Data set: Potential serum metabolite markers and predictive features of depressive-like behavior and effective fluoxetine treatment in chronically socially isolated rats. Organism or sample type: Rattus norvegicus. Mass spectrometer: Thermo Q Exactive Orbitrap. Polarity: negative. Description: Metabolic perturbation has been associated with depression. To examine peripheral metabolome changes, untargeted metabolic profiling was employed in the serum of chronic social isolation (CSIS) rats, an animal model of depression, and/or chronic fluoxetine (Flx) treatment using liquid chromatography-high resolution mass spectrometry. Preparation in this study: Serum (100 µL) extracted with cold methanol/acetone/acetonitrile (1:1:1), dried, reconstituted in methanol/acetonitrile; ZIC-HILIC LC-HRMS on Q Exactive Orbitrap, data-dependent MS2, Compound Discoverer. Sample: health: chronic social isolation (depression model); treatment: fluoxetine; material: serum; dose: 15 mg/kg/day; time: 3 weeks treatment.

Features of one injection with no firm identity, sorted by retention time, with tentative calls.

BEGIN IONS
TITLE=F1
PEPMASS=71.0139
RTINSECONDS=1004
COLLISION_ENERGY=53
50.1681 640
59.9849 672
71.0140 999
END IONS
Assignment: Best ion formula, uncertain: C3H3O2-. Another ion of the same compound would help confirm this. Some main peaks are unassigned, so the spectrum may be mixed.

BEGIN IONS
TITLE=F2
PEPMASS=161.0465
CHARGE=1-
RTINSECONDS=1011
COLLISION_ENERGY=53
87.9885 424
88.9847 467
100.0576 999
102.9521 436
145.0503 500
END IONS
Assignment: Best ion formula, uncertain: C7H5N4O-. Another ion of the same compound would help confirm this. Some main peaks are unassigned, so the spectrum may be mixed.

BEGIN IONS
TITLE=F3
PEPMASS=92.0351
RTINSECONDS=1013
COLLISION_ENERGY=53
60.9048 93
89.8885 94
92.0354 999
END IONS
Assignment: Best ion formula, uncertain: C2H6NO3-. This scan alone may not settle the call.

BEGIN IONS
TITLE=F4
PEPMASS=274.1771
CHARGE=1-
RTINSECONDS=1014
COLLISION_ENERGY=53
80.8912 112
86.9343 127
91.9736 297
98.0535 118
100.8645 122
145.0993 999 C6H13N2O2- (C6H11NO2 lost)
274.1777 224 C12H24N3O4- precursor
END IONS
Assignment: Best ion formula, uncertain: C12H24N3O4-. Likely class: Carboxylic acids and derivatives. This scan alone may not settle the call.

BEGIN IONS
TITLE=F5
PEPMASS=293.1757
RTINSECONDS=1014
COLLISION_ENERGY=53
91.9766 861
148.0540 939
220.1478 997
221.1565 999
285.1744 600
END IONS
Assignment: Best ion formula, uncertain: C17H25O4-.

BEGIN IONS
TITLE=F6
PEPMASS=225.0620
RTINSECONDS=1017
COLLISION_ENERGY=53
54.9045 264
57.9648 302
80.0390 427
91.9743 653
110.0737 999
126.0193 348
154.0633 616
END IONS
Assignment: Best ion formula, uncertain: C8H9N4O4-. Another ion of the same compound would help confirm this.

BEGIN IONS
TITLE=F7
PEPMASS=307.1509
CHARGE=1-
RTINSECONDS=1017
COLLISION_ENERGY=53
50.9740 210
91.9733 294
105.8894 262
145.0995 999 C6H13N2O2- (C6H10O5 lost)
160.9286 231
END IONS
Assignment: Best ion formula, uncertain: C12H23N2O7-. This scan alone may not settle the call.
Possible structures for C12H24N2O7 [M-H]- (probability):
30% fructosyl-lysine, NC(CCCCNCC(=O)C(O)C(O)C(O)CO)C(=O)O
4% NCCCCC(NC1OC(CO)C(O)C(O)C1O)C(=O)O
66% other

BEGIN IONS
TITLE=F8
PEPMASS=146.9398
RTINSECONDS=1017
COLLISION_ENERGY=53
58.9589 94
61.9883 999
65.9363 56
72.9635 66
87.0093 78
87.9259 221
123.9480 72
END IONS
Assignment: Reads as inorganic or metal-containing ion. This scan alone may not settle the call. The spectrum may be mixed.

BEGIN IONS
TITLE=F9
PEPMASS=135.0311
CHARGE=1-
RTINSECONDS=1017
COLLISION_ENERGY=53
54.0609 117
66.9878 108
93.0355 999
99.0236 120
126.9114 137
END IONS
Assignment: Best ion formula, uncertain: C5H3N4O-. Some main peaks are unassigned, so the spectrum may be mixed.

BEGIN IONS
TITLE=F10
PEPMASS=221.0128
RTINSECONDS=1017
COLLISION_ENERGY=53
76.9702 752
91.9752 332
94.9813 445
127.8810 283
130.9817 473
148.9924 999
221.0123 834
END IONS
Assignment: Reads as inorganic or metal-containing ion.

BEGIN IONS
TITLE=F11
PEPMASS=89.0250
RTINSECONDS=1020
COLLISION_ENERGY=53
71.0139 28 C3H3O2- (H2O lost)
72.9933 6 C2HO3- (CH4 lost)
82.1070 5
87.0094 13
89.0250 999 C3H5O3- precursor
END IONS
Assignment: Likely formula C3H6O3 ([M-H]-, ion C3H5O3-).
Possible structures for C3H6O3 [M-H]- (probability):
17% Lactic acid, CC(O)C(=O)O
8% 1,1-dihydroxypropan-2-one, CC(=O)C(O)O
6% Dihydroxyacetone, O=C(CO)CO
5% prop-2-ene-1,1,2-triol, C=C(O)C(O)O
4% 3,3-dihydroxypropanal, O=CCC(O)O
60% other

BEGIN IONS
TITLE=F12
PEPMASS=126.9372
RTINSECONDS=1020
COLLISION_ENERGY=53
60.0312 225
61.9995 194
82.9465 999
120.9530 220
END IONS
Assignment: Reads as inorganic or metal-containing ion.

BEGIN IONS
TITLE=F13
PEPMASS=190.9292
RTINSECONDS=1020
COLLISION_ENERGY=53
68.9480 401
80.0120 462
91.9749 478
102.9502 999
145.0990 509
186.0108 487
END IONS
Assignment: Reads as inorganic or metal-containing ion. This scan alone may not settle the call.

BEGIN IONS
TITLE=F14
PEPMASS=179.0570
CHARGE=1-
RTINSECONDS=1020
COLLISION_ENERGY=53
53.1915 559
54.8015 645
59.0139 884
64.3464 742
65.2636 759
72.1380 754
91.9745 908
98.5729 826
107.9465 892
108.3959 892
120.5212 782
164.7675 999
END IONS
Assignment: Best ion formula, uncertain: C7H7N4O2-. This scan alone may not settle the call. Some main peaks are unassigned, so the spectrum may be mixed.

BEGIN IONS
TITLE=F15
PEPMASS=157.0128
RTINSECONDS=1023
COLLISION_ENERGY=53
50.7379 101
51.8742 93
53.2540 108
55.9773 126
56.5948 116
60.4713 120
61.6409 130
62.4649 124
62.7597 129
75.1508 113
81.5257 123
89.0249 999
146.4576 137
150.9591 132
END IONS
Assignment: Best ion formula, uncertain: C5H2N4NaO-. Another ion of the same compound would help confirm this. Some main peaks are unassigned, so the spectrum may be mixed.

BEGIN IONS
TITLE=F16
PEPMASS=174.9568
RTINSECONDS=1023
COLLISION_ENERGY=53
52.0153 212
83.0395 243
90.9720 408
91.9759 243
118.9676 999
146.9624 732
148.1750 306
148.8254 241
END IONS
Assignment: Reads as inorganic or metal-containing ion.

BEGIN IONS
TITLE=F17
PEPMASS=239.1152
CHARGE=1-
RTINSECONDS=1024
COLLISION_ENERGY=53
58.0297 775 C2H4NO- (C8H11N3O2 lost)
115.9264 416
135.9576 466
168.0786 879 C7H10N3O2- (C3H5NO lost)
239.1155 999 C10H15N4O3- precursor
END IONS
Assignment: Likely formula C10H16N4O3 ([M-H]-, ion C10H15N4O3-). This scan alone may not settle the call.
Possible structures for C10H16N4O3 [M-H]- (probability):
33% Anserine, Cn1cncc1CC(NC(=O)CCN)C(=O)O
5% Balenine, Cn1cnc(CC(NC(=O)CCN)C(=O)O)c1
62% other

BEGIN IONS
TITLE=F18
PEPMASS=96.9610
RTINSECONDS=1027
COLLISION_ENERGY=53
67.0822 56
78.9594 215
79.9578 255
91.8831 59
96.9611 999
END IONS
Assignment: Reads as inorganic or metal-containing ion.

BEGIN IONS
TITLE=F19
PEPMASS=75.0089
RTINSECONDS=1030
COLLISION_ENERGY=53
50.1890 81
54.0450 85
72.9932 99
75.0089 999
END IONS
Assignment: Ion formula C2H3O3-; adduct and structure open.

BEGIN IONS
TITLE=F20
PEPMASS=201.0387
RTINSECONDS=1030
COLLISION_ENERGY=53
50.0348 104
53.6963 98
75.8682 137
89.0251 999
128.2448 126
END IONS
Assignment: Best ion formula, uncertain: C7H6N4NaO2-. Another ion of the same compound would help confirm this.

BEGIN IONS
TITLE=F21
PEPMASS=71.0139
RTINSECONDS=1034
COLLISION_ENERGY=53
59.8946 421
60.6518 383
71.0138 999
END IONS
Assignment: Best ion formula, uncertain: C3H3O2-. Another ion of the same compound would help confirm this.

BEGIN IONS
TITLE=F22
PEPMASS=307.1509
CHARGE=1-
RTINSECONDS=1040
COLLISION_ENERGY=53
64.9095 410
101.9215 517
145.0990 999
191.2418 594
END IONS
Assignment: Best ion formula, uncertain: C12H23N2O7-. This scan alone may not settle the call. Some main peaks are unassigned, so the spectrum may be mixed.

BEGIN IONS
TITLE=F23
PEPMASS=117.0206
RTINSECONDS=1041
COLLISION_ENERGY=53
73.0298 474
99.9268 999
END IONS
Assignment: Best ion formula, uncertain: C5HN4-. Another ion of the same compound would help confirm this. The spectrum may be mixed.

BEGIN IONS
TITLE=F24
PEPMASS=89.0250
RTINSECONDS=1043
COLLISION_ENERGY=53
71.0139 24 C3H3O2- (H2O lost)
72.9932 5 C2HO3- (CH4 lost)
87.0093 14
89.0251 999 C3H5O3- precursor
END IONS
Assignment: Likely formula C3H6O3 ([M-H]-, ion C3H5O3-).
Possible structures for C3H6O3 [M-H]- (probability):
17% Lactic acid, CC(O)C(=O)O
8% 1,1-dihydroxypropan-2-one, CC(=O)C(O)O
6% Dihydroxyacetone, O=C(CO)CO
5% prop-2-ene-1,1,2-triol, C=C(O)C(O)O
4% 3,3-dihydroxypropanal, O=CCC(O)O
60% other

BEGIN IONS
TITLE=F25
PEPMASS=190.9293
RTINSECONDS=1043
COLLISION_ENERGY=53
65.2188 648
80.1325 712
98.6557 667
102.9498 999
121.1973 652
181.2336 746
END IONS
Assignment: Reads as inorganic or metal-containing ion. This scan alone may not settle the call.
